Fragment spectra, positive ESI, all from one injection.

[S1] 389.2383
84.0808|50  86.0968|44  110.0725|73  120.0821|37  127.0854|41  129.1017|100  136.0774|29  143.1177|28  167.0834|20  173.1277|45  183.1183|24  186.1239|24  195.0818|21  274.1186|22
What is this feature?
Tentative composition C17H33N4O6+. Another ion of the same compound would help confirm this. Estimated probability 0.73. Retention 3.0 min.

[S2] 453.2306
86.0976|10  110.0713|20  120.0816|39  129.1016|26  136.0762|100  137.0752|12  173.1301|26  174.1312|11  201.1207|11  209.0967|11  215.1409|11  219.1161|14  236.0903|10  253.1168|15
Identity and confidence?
[M+H]+ of C21H32N4O7; a weak lead is CC(C)CC(NC(=O)C(N)CO)C(=O)NC(Cc1ccc(O)cc1)C(=O)NC(C)C(=O)O or something close to it. Likely class: Polypeptides. This scan alone may not settle the call. Estimated probability 0.52. Retention 3.0 min.
Candidates for C21H32N4O7 [M+H]+, with the chance of each: CC(C)CC(NC(=O)C(N)CO)C(=O)NC(Cc1ccc(O)cc1)C(=O)NC(C)C(=O)O: 13% | CCC(C)C(NC(=O)C(N)CO)C(=O)NC(Cc1ccc(O)cc1)C(=O)NC(C)C(=O)O (in silico): 3% | other: 84%

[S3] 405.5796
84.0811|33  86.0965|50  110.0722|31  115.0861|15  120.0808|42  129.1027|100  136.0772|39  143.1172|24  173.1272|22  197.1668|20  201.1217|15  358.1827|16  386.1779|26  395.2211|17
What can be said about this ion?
Fragments with one fitting formula: 129.1027 C6H13N2O+, 120.0808 C8H10N+, 115.0861 C5H11N2O+, 86.0965 C5H12N+, 84.0811 C5H10N+. Commonly read as 120.0808 (phenylalanine immonium), 86.0965 (leucine or isoleucine immonium), 84.0811 (lysine or pipecolate immonium), though other structures fit. Retention 3.0 min.

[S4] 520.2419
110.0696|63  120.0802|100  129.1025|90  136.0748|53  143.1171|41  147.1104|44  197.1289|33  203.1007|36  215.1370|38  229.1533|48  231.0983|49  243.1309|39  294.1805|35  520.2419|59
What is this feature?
Fragments with one fitting formula: 129.1025 C6H13N2O+, 120.0802 C8H10N+. Commonly read as 120.0802 (phenylalanine immonium), though other structures fit. Retention 3.0 min.

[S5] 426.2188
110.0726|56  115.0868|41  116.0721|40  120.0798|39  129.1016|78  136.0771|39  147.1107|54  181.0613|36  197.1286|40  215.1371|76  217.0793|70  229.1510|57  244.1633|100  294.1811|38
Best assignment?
Fragments with one fitting formula: 120.0798 C8H10N+, 115.0868 C5H11N2O+. Commonly read as 120.0798 (phenylalanine immonium), though other structures fit. Retention 3.0 min.

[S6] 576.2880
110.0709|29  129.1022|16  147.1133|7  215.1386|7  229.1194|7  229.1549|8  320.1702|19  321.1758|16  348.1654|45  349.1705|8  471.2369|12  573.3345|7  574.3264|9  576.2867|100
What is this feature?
Fragments with one fitting formula: 129.1022 C6H13N2O+, 110.0709 C5H8N3+. Commonly read as 110.0709 (histidine immonium), though other structures fit. Retention 3.0 min.

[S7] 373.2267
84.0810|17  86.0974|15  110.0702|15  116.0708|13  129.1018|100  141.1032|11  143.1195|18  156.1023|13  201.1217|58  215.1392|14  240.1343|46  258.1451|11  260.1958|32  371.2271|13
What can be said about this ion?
Fragments with one fitting formula: 156.1023 C8H14NO2+, 116.0708 C5H10NO2+, 110.0702 C5H8N3+, 84.0810 C5H10N+. Commonly read as 84.0810 (lysine or pipecolate immonium), though other structures fit. Retention 3.0 min.

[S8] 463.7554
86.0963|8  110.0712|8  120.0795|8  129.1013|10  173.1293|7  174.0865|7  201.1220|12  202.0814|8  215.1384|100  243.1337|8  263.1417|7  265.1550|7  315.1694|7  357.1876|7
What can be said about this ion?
Fragments with one fitting formula: 174.0865 C6H12N3O3+, 86.0963 C5H12N+. Retention 3.0 min.

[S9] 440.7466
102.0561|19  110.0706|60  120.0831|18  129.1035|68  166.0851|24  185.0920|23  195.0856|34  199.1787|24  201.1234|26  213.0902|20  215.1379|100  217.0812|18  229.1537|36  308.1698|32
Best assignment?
Fragments with one fitting formula: 110.0706 C5H8N3+. Commonly read as 110.0706 (histidine immonium), though other structures fit. Retention 3.0 min.

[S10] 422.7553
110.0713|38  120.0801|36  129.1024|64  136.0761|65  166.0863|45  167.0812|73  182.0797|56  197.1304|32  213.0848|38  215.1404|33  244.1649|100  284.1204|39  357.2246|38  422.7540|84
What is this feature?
Fragments with one fitting formula: 167.0812 C8H11N2O2+, 136.0761 C8H10NO+, 129.1024 C6H13N2O+, 120.0801 C8H10N+. Commonly read as 136.0761 (tyrosine immonium), 120.0801 (phenylalanine immonium), though other structures fit. Retention 3.0 min.

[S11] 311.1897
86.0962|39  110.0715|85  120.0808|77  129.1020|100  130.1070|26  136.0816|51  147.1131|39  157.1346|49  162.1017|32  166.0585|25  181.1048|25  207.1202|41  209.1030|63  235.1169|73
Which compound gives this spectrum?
Fragments with one fitting formula: 162.1017 C9H12N3+, 129.1020 C6H13N2O+, 120.0808 C8H10N+, 86.0962 C5H12N+. Commonly read as 120.0808 (phenylalanine immonium), 86.0962 (leucine or isoleucine immonium), though other structures fit. Retention 3.0 min.

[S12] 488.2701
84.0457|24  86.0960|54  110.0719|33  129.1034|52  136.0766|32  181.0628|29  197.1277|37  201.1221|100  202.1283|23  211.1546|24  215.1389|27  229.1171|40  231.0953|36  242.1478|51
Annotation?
C21H38N5O8+; most likely C21H37N5O8 as [M+H]+. No structure assigned. This scan alone may not settle the call. Estimated probability 0.91. Retention 3.0 min.

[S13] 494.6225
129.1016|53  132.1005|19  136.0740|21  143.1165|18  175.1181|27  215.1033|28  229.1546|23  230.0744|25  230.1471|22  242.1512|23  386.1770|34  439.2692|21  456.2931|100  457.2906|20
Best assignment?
No annotation. Retention 3.0 min.

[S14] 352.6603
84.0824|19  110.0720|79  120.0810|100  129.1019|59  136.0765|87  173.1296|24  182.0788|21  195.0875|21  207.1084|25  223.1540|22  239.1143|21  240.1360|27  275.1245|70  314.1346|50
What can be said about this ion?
Fragments with one fitting formula: 129.1019 C6H13N2O+, 120.0810 C8H10N+. Commonly read as 120.0810 (phenylalanine immonium), though other structures fit. Retention 3.0 min.

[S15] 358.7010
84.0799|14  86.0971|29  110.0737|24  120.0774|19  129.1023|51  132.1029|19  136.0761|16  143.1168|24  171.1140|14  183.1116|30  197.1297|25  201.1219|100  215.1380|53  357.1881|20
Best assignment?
Fragments with one fitting formula: 136.0761 C8H10NO+, 129.1023 C6H13N2O+, 84.0799 C5H10N+. Commonly read as 136.0761 (tyrosine immonium), though other structures fit. Retention 3.0 min.

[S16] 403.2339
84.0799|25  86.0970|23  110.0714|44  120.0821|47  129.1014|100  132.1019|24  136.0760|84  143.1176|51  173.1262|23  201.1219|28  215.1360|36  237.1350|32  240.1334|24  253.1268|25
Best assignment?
Fragments with one fitting formula: 143.1176 C7H15N2O+, 136.0760 C8H10NO+, 132.1019 C6H14NO2+, 86.0970 C5H12N+, 84.0799 C5H10N+. Commonly read as 136.0760 (tyrosine immonium), 86.0970 (leucine or isoleucine immonium), 84.0799 (lysine or pipecolate immonium), though other structures fit. Retention 3.0 min.

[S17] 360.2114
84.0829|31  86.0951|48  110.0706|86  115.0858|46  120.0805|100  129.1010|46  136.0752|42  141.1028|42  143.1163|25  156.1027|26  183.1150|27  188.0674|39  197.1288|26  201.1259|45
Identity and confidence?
Tentative composition C16H30N3O6+. Estimated probability 0.59. Retention 3.0 min.
Candidates for C16H29N3O6 [M+H]+, with the chance of each: Asp-Leu-Leu, CC(C)CC(NC(=O)C(CC(C)C)NC(=O)C(N)CC(=O)O)C(=O)O: 10% | Asp-Ile-Leu, CCC(C)C(NC(=O)C(N)CC(=O)O)C(=O)NC(CC(C)C)C(=O)O: 8% | Leu-Asp-Leu, CC(C)CC(N)C(=O)NC(CC(=O)O)C(=O)NC(CC(C)C)C(=O)O: 6% | Asp-Ile-Ile, CCC(C)C(NC(=O)C(NC(=O)C(N)CC(=O)O)C(C)CC)C(=O)O: 5% | other: 71%

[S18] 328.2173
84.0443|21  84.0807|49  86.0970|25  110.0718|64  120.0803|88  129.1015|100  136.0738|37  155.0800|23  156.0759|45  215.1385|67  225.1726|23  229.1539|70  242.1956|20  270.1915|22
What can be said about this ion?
Fragments with one fitting formula: 120.0803 C8H10N+, 86.0970 C5H12N+, 84.0807 C5H10N+, 84.0443 C4H6NO+. Commonly read as 120.0803 (phenylalanine immonium), 86.0970 (leucine or isoleucine immonium), 84.0807 (lysine or pipecolate immonium), though other structures fit. Retention 3.1 min.

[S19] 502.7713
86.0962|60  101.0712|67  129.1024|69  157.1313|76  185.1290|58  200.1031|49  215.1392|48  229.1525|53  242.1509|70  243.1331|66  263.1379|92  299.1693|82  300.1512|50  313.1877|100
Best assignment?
Fragments with one fitting formula: 129.1024 C6H13N2O+, 101.0712 C4H9N2O+, 86.0962 C5H12N+. Commonly read as 86.0962 (leucine or isoleucine immonium), though other structures fit. Retention 3.1 min.

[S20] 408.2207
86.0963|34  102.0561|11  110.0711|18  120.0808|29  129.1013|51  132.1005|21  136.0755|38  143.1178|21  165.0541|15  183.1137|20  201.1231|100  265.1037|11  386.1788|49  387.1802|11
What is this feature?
Fragments with one fitting formula: 143.1178 C7H15N2O+, 136.0755 C8H10NO+, 120.0808 C8H10N+, 86.0963 C5H12N+. Commonly read as 136.0755 (tyrosine immonium), 120.0808 (phenylalanine immonium), 86.0963 (leucine or isoleucine immonium), though other structures fit. Retention 3.1 min.

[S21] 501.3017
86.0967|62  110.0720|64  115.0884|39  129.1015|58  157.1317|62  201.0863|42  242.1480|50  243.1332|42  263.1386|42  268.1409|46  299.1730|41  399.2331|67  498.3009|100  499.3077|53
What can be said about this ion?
Fragments with one fitting formula: 86.0967 C5H12N+. Retention 3.1 min.

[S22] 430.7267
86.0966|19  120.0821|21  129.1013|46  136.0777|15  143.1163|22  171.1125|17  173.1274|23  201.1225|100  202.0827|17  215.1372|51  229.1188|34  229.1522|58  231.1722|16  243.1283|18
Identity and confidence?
Fragments with one fitting formula: 171.1125 C8H15N2O2+, 86.0966 C5H12N+. Commonly read as 86.0966 (leucine or isoleucine immonium), though other structures fit. Retention 3.1 min.

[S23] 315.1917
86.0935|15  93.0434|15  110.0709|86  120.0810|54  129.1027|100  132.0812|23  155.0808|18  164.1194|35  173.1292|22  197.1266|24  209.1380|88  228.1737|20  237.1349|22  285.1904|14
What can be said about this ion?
Tentative composition C15H27N2O5+. This scan alone may not settle the call. Estimated probability 0.70. Retention 3.1 min.

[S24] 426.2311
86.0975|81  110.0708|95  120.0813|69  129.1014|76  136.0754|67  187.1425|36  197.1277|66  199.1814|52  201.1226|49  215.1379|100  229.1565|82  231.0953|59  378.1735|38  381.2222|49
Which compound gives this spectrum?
Fragments with one fitting formula: 136.0754 C8H10NO+, 120.0813 C8H10N+, 110.0708 C5H8N3+. Commonly read as 136.0754 (tyrosine immonium), 120.0813 (phenylalanine immonium), 110.0708 (histidine immonium), though other structures fit. Retention 3.1 min.

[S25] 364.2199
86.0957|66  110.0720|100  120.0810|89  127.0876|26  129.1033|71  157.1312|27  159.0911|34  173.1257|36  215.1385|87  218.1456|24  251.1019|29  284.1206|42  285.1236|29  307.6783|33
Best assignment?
Tentative composition C19H30N3O4+. This scan alone may not settle the call. Estimated probability 0.69. Retention 3.1 min.

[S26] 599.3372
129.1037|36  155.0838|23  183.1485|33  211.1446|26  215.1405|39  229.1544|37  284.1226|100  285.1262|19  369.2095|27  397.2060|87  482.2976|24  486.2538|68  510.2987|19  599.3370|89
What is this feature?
C27H47N6O9+; most likely C27H46N6O9 as [M+H]+. No structure assigned. Estimated probability 0.77. Retention 3.1 min.

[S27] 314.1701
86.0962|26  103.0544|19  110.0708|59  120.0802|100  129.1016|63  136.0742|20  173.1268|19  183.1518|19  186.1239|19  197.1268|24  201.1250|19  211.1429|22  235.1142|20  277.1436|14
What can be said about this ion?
Tentative composition C14H24N3O5+. The call may need more than this one scan. Estimated probability 0.60. Retention 3.1 min.
Candidates for C14H23N3O5 [M+H]+, with the chance of each: Pro-Pro-Thr, CC(O)C(NC(=O)C1CCCN1C(=O)C1CCCN1)C(=O)O: 35% | other: 65%

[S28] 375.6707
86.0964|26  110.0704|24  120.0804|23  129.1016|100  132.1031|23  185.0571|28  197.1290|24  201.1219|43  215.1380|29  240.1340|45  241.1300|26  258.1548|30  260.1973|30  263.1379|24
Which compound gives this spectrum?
Fragments with one fitting formula: 120.0804 C8H10N+, 110.0704 C5H8N3+, 86.0964 C5H12N+. Commonly read as 120.0804 (phenylalanine immonium), 110.0704 (histidine immonium), 86.0964 (leucine or isoleucine immonium), though other structures fit. Retention 3.1 min.

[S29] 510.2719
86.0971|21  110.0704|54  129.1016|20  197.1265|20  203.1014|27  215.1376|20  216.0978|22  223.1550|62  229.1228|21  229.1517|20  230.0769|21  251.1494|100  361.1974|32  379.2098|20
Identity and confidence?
Fragments with one fitting formula: 110.0704 C5H8N3+. Commonly read as 110.0704 (histidine immonium), though other structures fit. Retention 3.1 min.

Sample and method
Organism: Homo sapiens
Acquired on: maXis
Preparation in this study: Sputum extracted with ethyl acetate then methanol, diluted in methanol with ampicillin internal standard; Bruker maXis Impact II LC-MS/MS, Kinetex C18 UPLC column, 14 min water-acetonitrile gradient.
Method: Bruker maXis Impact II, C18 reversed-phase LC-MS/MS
Material: sputum
Clinical group: cystic fibrosis
Extract: ethyl acetate and methanol
Dataset: Longitudinal CF Sputum Samples
Accession: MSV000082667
